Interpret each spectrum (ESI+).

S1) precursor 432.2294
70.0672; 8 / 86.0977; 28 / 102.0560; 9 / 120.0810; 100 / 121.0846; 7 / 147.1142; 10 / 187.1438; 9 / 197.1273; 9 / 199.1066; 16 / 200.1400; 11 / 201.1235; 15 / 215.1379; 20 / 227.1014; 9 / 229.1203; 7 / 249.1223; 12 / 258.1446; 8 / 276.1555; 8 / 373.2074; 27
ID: Small ions: 120.0810 C8H10N+. Possible markers: 120.0810 (phenylalanine immonium). RT 3.4 min.

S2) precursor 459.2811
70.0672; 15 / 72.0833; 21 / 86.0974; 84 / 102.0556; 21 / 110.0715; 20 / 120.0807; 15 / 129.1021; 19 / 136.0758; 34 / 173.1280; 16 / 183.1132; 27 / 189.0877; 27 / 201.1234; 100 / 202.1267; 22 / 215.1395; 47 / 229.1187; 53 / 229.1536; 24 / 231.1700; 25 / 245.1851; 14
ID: Ion C21H39N4O7+, likely [M+H]+ of C21H38N4O7; structure open. (p = 0.86). RT 3.6 min.
Annotated peaks: 86.0974 C5H12N+; 102.0556 C4H8NO2+; 110.0715 C5H8N3+; 120.0807 C8H10N+; 129.1021 C6H13N2O+; 136.0758 C8H10NO+; 173.1280 C8H17N2O2+; 183.1132 C9H15N2O2+; 189.0877 C7H13N2O4+; 201.1234 C9H17N2O3+; 215.1395 C10H19N2O3+; 229.1187 C10H17N2O4+; 231.1700 C11H23N2O3+; 245.1851 C12H25N2O3+

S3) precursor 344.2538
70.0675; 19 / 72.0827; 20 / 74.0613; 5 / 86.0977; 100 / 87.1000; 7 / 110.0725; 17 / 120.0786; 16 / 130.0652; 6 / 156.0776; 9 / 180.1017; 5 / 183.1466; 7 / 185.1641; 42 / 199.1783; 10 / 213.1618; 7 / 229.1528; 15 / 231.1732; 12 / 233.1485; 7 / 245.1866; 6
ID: Best ion formula, uncertain: C17H34N3O4+. A better scan would help confirm this. RT 3.7 min.

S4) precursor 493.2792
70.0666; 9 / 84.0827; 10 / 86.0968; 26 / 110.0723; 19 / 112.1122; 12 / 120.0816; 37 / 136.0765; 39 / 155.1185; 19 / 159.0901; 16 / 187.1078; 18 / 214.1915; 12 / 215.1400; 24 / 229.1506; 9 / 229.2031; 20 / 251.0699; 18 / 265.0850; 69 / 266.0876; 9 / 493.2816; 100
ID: Best ion formula, uncertain: C28H37N4O4+. This spectrum alone may not be enough to confirm it. (p = 0.62). RT 3.5 min.
Annotated peaks: 86.0968 C5H12N+; 112.1122 C7H14N+; 120.0816 C8H10N+; 136.0765 C8H10NO+; 155.1185 C8H15N2O+; 187.1078 C8H15N2O3+; 214.1915 C11H24N3O+; 215.1400 C10H19N2O3+; 229.2031 C11H25N4O+; 251.0699 C16H11O3+; 493.2816 C28H37N4O4+ (precursor)
Structure candidates for C28H36N4O4 [M+H]+, most likely first: O=C1C2c3cc(ccc3OC2c2ccc(O)cc2)C2CC(O)=NCCCN1CCCCNCCCN2: 0.22; O=C1CC2NCCCNCCCCN(CCCN1)C(=O)C=Cc1ccc(O)c(c1)Oc1ccc2cc1: 0.05; O=C1CC2NCCCNCCCCN(CCCN1)C(=O)C1c3c(cccc32)OC1c1ccc(O)cc1: 0.03; something else: 0.70

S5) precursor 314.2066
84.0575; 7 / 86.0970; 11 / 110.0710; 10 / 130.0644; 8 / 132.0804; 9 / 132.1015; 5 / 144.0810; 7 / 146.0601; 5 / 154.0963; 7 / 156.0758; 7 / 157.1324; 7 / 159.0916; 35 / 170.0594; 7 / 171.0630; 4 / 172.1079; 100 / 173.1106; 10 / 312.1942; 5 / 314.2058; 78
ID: Best ion formula, uncertain: C15H28N3O4+. Another ion of the same compound would help confirm this. (p = 0.66). RT 3.6 min.
Annotated peaks: 86.0970 C5H12N+; 110.0710 C5H8N3+; 130.0644 C9H8N+; 132.0804 C9H10N+; 132.1015 C6H14NO2+; 144.0810 C10H10N+; 146.0601 C9H8NO+; 156.0758 C6H10N3O2+; 159.0916 C10H11N2+; 170.0594 C11H8NO+; 172.1079 C7H14N3O2+; 314.2058 C15H28N3O4+ (precursor)

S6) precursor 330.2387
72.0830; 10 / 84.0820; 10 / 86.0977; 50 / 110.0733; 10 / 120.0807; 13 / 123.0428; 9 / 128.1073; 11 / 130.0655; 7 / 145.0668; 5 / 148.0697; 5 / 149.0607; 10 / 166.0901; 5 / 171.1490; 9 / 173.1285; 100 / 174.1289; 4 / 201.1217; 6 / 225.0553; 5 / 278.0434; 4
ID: Ion C16H32N3O4+, likely [M+H]+ of C16H31N3O4; structure open. A better scan would help confirm this. (p = 0.92). RT 3.5 min.
Annotated peaks: 120.0807 C8H10N+; 128.1073 C7H14NO+; 130.0655 C9H8N+; 149.0607 C9H9O2+; 171.1490 C9H19N2O+; 173.1285 C8H17N2O2+
Structure candidates for C16H31N3O4 [M+H]+, most likely first: Val-Val-Ile, CCC(C)C(NC(=O)C(NC(=O)C(N)C(C)C)C(C)C)C(=O)O: 0.27; Val-Val-Leu, CC(C)CC(NC(=O)C(NC(=O)C(N)C(C)C)C(C)C)C(=O)O: 0.08; something else: 0.65

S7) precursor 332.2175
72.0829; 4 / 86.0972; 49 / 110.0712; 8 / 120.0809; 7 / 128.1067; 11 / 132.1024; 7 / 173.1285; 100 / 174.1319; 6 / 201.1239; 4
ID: Tentatively Ser-Ile-Leu, CCC(C)C(NC(=O)C(N)CO)C(=O)NC(CC(C)C)C(=O)O or a related isomer (C15H29N3O5, [M+H]+). (p = 0.51). RT 3.5 min.
Annotated peaks: 86.0972 C5H12N+; 110.0712 C5H8N3+; 120.0809 C8H10N+; 128.1067 C7H14NO+; 132.1024 C6H14NO2+; 173.1285 C8H17N2O2+; 201.1239 C9H17N2O3+
Structure candidates for C15H29N3O5 [M+H]+, most likely first: Ser-Ile-Ile, CCC(C)C(NC(=O)C(NC(=O)C(N)CO)C(C)CC)C(=O)O: 0.16; Ser-Ile-Leu, CCC(C)C(NC(=O)C(N)CO)C(=O)NC(CC(C)C)C(=O)O: 0.10; Ser-Leu-Leu, CC(C)CC(NC(=O)C(CC(C)C)NC(=O)C(N)CO)C(=O)O: 0.04; Ser-Leu-Ile, CCC(C)C(NC(=O)C(CC(C)C)NC(=O)C(N)CO)C(=O)O: 0.04; something else: 0.66

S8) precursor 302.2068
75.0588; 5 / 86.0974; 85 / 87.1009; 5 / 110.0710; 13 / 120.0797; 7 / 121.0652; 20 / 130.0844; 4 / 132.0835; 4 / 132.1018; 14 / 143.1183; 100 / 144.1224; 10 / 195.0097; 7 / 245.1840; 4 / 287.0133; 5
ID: Ion C14H28N3O4+, likely [M+H]+ of C14H27N3O4; structure open. A better scan would help confirm this. (p = 0.92). RT 3.6 min.
Annotated peaks: 86.0974 C5H12N+; 110.0710 C5H8N3+; 121.0652 C8H9O+; 132.1018 C6H14NO2+; 143.1183 C7H15N2O+
Structure candidates for C14H27N3O4 [M+H]+, most likely first: Ala-Leu-Val, CC(C)CC(NC(=O)C(C)N)C(=O)NC(C(=O)O)C(C)C: 0.11; Ala-Ile-Val, CCC(C)C(NC(=O)C(C)N)C(=O)NC(C(=O)O)C(C)C: 0.10; Leu-Ala-Val, CC(C)CC(N)C(=O)NC(C)C(=O)NC(C(=O)O)C(C)C: 0.03; something else: 0.76

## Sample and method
Species: Mus musculus
MS platform: maXis
Preparation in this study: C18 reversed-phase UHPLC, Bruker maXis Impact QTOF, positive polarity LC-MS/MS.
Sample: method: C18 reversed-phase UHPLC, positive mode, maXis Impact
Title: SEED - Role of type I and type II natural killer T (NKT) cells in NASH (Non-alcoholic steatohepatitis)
